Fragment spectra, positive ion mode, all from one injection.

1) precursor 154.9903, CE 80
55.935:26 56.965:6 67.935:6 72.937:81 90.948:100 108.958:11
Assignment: Likely inorganic or metal-containing ion. Estimated probability 0.80.

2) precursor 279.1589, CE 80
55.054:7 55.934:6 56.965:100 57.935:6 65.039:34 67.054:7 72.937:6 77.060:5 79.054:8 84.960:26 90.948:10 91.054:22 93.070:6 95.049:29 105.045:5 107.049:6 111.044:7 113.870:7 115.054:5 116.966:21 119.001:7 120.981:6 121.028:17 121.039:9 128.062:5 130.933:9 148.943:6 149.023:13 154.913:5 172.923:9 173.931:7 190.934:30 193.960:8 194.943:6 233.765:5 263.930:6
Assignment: Ion formula probably C16H23O4+. This scan alone may not settle the call. Much of the strong signal is not assigned to this ion.

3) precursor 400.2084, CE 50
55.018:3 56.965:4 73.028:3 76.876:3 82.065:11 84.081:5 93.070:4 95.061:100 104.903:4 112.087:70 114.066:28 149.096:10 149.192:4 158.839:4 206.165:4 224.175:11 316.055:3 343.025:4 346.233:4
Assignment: Neutral losses: C6H8O6 to 224.175. Fragments with one fitting formula: 149.096 C10H13O+, 114.066 C4H8N3O+, 112.087 C5H10N3+, 95.061 C5H7N2+, 82.065 C5H8N+. Candidate ion formulas, none certain: C18H30N3O7+ 0.44. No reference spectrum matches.

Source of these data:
Source given for the study: Homo sapiens
Project: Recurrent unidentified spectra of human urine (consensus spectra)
